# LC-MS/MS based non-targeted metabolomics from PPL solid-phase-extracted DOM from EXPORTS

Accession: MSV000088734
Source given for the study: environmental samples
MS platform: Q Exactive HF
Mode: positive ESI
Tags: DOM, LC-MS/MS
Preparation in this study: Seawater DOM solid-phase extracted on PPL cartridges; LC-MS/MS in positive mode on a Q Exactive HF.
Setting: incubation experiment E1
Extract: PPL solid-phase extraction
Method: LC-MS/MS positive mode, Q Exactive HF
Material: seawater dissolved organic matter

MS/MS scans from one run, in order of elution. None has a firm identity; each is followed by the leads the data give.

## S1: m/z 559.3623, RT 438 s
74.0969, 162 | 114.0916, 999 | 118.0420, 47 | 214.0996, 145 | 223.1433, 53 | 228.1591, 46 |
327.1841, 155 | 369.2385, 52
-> Small ions: 114.0916 C6H12NO+, 74.0969 C4H12N+.

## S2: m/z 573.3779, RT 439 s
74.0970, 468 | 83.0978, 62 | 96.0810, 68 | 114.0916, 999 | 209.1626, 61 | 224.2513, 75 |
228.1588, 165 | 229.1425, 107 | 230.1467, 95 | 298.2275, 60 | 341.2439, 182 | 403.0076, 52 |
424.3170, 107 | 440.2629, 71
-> Small ions: 114.0916 C6H12NO+, 96.0810 C6H10N+, 74.0970 C4H12N+.

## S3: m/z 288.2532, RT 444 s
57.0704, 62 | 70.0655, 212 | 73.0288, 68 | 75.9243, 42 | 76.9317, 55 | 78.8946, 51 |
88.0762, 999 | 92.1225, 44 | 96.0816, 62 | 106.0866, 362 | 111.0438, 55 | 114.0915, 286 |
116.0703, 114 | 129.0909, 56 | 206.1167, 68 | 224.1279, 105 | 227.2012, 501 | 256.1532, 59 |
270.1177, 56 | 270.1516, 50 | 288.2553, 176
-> [M+H]+ of C16H33NO3; a weak lead is Lauryl diethanolamide, CCCCCCCCCCCC(=O)N(CCO)CCO or something close to it. Likely class: Fatty Acyls. (p = 0.57).
Peak assignments: 57.0704 C4H9+ | 70.0655 C4H8N+ | 73.0288 C3H5O2+ | 88.0762 C4H10NO+ | 96.0816 C6H10N+ (loss of C10H24O3) | 106.0866 C4H12NO2+ (loss of C12H22O) | 111.0438 C6H7O2+ (loss of C10H27NO) | 114.0915 C6H12NO+ (loss of C10H22O2) | 116.0703 C5H10NO2+ (loss of C11H24O) | 129.0909 C7H13O2+ (loss of C9H21NO) | 227.2012 C14H27O2+ (loss of C2H7NO) | 288.2553 C16H34NO3+ (precursor)
Possible structures for C16H33NO3 [M+H]+ (probability): Lauryl diethanolamide, CCCCCCCCCCCC(=O)N(CCO)CCO (0.57) | 2-(2-hydroxyethylamino)ethyl dodecanoate, CCCCCCCCCCCC(=O)OCCNCCO (0.06) | none of these (0.37)

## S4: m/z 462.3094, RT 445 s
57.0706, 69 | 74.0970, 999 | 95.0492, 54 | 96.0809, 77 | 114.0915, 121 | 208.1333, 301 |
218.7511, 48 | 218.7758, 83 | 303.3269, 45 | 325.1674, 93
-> Small ions: 114.0915 C6H12NO+, 96.0809 C6H10N+, 95.0492 C6H7O+, 74.0970 C4H12N+.

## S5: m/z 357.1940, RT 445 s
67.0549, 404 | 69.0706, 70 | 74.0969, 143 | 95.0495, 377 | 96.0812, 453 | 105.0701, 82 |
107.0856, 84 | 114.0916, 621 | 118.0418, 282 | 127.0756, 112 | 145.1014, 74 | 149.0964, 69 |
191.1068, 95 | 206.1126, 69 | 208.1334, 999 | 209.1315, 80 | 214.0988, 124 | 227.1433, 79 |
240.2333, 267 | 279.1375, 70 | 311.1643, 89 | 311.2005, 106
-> Ranked ion formulas (unconfirmed): C17H30N2O4P+, score 0.37. Small ions: 149.0964 C10H13O+, 145.1014 C11H13+, 127.0756 C7H11O2+, 114.0916 C6H12NO+, 107.0856 C8H11+, 105.0701 C8H9+, 96.0812 C6H10N+, 95.0495 C6H7O+, 74.0969 C4H12N+.

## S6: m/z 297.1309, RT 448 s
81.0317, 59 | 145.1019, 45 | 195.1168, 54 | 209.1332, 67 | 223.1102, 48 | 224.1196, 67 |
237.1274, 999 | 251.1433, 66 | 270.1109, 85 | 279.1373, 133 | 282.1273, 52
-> Ranked ion formulas (unconfirmed): C19H21OS+, score 0.83. Assuming C19H21OS+: peaks explained: 251.1433 C18H19O+, 237.1274 C17H17O+, 209.1332 C16H17+, 195.1168 C15H15+, 145.1019 C11H13+.

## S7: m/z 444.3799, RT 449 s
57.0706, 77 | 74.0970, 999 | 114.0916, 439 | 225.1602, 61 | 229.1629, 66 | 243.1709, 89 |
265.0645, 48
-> Ranked ion formulas (unconfirmed): C24H50N3O4+, score 0.54. Top candidate: [M+H]+ of C24H49N3O4. Assuming C24H50N3O4+: fragment formulas: 243.1709 C12H23N2O3+, 225.1602 C12H21N2O2+, 114.0916 C6H12NO+, 74.0970 C4H12N+, 57.0706 C4H9+.

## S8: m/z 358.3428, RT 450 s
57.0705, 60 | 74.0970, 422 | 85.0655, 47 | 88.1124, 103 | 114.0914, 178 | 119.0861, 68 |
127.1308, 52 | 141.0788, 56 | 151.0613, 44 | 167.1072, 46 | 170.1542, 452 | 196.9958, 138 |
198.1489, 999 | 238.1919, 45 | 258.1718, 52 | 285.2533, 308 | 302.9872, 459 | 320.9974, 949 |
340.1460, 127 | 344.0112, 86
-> Small ions: 170.1542 C10H20NO+, 119.0861 C9H11+, 114.0914 C6H12NO+, 88.1124 C5H14N+, 74.0970 C4H12N+, 57.0705 C4H9+.

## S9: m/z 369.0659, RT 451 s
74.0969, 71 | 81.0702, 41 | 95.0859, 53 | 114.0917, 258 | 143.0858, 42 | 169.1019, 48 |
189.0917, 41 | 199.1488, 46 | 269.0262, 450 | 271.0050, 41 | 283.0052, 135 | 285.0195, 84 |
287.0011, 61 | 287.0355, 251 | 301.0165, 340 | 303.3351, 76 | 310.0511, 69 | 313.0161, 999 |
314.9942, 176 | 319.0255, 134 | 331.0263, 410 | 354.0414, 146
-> Small ions: 114.0917 C6H12NO+, 95.0859 C7H11+, 74.0969 C4H12N+.

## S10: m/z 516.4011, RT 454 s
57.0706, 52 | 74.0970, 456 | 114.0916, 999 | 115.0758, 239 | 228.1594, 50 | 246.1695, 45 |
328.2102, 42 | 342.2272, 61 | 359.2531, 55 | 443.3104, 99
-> Ranked ion formulas (unconfirmed): C27H54N3O6+, score 0.23. Small ions: 115.0758 C6H11O2+, 114.0916 C6H12NO+, 74.0970 C4H12N+.

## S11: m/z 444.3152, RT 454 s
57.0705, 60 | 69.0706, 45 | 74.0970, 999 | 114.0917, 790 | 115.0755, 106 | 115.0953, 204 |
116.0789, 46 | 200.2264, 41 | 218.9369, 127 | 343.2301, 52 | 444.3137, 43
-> Ranked ion formulas (unconfirmed): C24H46NO4S+, score 0.72. Top candidate: [M+H]+ of C24H45NO4S. Assuming C24H46NO4S+: main product ions: 343.2301 C19H35O3S+, 115.0755 C6H11O2+, 114.0917 C6H12NO+, 74.0970 C4H12N+, 69.0706 C5H9+, 57.0705 C4H9+.

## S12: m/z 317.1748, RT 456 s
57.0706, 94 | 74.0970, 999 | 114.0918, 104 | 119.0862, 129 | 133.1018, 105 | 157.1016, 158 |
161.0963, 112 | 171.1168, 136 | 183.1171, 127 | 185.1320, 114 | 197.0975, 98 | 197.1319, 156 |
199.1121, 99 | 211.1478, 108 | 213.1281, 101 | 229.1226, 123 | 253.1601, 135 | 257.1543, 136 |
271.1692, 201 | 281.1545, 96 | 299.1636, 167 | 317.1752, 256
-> The ion is C19H25O4+. (p = 1.00).
Peak assignments: 57.0706 C4H9+ | 119.0862 C9H11+ (loss of C10H14O4) | 133.1018 C10H13+ (loss of C9H12O4) | 157.1016 C12H13+ (loss of C7H12O4) | 161.0963 C11H13O+ (loss of C8H12O3) | 171.1168 C13H15+ (loss of C6H10O4) | 183.1171 C14H15+ (loss of C5H10O4) | 185.1320 C14H17+ (loss of C5H8O4) | 197.0975 C14H13O+ (loss of C5H12O3) | 199.1121 C14H15O+ (loss of C5H10O3) | 211.1478 C16H19+ (loss of C3H6O4) | 213.1281 C15H17O+ (loss of C4H8O3) | 229.1226 C15H17O2+ (loss of C4H8O2) | 253.1601 C18H21O+ (loss of CH2O2 + H2O) | 257.1543 C17H21O2+ (loss of C2H4O2) | 271.1692 C18H23O2+ (loss of CH2O2) | 281.1545 C19H21O2+ (loss of 2 H2O) | 317.1752 C19H25O4+ (precursor)

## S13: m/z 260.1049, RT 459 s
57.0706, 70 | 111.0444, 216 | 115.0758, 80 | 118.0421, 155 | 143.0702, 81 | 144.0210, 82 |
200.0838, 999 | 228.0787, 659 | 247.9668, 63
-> Ranked ion formulas (unconfirmed): C11H19NO4P+, score 0.43. Mass differences fit CH4O to 228.0787, C2H4O2 to 200.0838. Small ions: 143.0702 C7H11O3+, 115.0758 C6H11O2+, 111.0444 C6H7O2+.

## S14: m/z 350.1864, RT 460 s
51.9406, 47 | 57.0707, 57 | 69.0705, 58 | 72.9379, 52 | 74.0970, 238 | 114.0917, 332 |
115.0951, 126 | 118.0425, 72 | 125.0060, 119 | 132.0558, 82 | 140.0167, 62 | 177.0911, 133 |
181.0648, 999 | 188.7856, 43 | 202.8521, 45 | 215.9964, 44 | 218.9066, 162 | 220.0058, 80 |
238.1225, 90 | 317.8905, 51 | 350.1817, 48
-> Likely formula C21H23N3O2 ([M+H]+, ion C21H24N3O2+). (p = 0.75).
Peak assignments: 57.0707 C4H9+ | 69.0705 C5H9+ | 74.0970 C4H12N+ | 114.0917 C6H12NO+ | 132.0558 C7H6N3+ | 177.0911 C11H13O2+ (loss of C10H11N3) | 181.0648 C13H9O+ (loss of C8H15N3O) | 238.1225 C16H16NO+ (loss of C5H8N2O)

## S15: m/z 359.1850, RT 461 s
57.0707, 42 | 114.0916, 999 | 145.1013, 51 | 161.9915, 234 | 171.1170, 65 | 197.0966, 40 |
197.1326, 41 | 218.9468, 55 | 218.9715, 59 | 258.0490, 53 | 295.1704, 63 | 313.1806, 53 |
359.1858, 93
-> Small ions: 171.1170 C13H15+, 145.1013 C11H13+, 114.0916 C6H12NO+.

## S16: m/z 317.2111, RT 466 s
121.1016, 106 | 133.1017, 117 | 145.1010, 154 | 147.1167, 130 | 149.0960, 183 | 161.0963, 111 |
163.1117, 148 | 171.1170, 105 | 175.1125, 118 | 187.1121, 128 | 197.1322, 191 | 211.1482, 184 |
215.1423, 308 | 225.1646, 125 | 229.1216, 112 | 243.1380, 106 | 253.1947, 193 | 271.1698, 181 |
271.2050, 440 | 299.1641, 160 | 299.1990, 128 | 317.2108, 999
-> The ion is C20H29O3+. (p = 1.00).
Peak assignments: 121.1016 C9H13+ (loss of C11H16O3) | 133.1017 C10H13+ (loss of C10H16O3) | 145.1010 C11H13+ (loss of C9H16O3) | 147.1167 C11H15+ (loss of C9H14O3) | 149.0960 C10H13O+ (loss of C10H16O2) | 161.0963 C11H13O+ (loss of C9H16O2) | 163.1117 C11H15O+ (loss of C9H14O2) | 171.1170 C13H15+ (loss of C7H14O3) | 175.1125 C12H15O+ (loss of C8H14O2) | 187.1121 C13H15O+ (loss of C7H14O2) | 197.1322 C15H17+ (loss of C5H12O3) | 211.1482 C16H19+ (loss of C4H10O3) | 225.1646 C17H21+ (loss of C3H8O3) | 243.1380 C16H19O2+ (loss of C4H10O) | 253.1947 C19H25+ (loss of CH2O2 + H2O) | 271.1698 C18H23O2+ (loss of C2H6O) | 317.2108 C20H29O3+ (precursor)
Possible structures (probability): 7-oxo-13-epi-pimara-8,15-dien-18-oic acid, C=CC1(C)CCC2=C(C1)C(=O)CC1C(C)(C(=O)O)CCCC21C as [M+H]+ (0.06) | C=CC1(C)CC2CCC3C(C)(C(=O)O)CCCC3(C)C2=CC1=O as [M+H]+ (0.04) | C=CC1(C)CCC2=C(CCC3C(C)(C(=O)O)CCCC23C)C1=O as [M+H]+ (0.04) | C=C1C(=O)C23CCC4C(C)(C(=O)O)CCCC4(C)C2CCC1C3 as [M+H]+ (0.03) | CC(C)C1(O)C=C2C(=O)CC3C(C)(C(=O)O)CCCC3(C)C2CC1 as [M+H-H2O]+ (0.03) | none of these (0.80)

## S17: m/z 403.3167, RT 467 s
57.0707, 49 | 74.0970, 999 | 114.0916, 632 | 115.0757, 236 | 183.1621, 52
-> Ranked ion formulas (unconfirmed): C21H43N2O5+, score 0.58. Top candidate: [M+H]+ of C21H42N2O5. Assuming C21H43N2O5+: fragments: 115.0757 C6H11O2+, 114.0916 C6H12NO+, 74.0970 C4H12N+, 57.0707 C4H9+.

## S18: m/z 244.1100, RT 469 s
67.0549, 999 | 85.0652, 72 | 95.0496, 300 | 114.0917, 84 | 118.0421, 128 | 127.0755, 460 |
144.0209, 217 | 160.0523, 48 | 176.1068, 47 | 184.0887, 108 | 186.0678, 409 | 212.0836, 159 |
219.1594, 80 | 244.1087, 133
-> Ranked ion formulas (unconfirmed): C11H19NO3P+, score 0.50. Top candidate: [M+H]+ of C11H18NO3P. Mass differences fit CH4O to 212.0836, C2H4O2 to 184.0887. Small ions: 127.0755 C7H11O2+, 114.0917 C6H12NO+, 95.0496 C6H7O+, 85.0652 C5H9O+, 67.0549 C5H7+.

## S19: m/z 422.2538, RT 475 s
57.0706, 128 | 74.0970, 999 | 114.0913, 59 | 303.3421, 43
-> Best ion formula, uncertain: C23H36NO6+. This scan alone may not settle the call. (p = 0.82).
Peak assignments: 57.0706 C4H9+ | 74.0970 C4H12N+ | 114.0913 C6H12NO+

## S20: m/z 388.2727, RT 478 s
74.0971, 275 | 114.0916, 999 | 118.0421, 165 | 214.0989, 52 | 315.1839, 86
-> Small ions: 114.0916 C6H12NO+, 74.0971 C4H12N+.

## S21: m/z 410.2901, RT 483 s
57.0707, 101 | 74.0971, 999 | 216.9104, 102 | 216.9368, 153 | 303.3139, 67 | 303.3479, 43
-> Best ion formula, uncertain: C23H40NO5+. This scan alone may not settle the call. (p = 0.76).
Peak assignments: 57.0707 C4H9+ | 74.0971 C4H12N+

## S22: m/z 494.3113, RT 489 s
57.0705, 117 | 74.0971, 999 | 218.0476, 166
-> Best ion formula, uncertain: C27H44NO7+. This ion alone may not settle the call. (p = 0.70).
Peak assignments: 57.0705 C4H9+ | 74.0971 C4H12N+
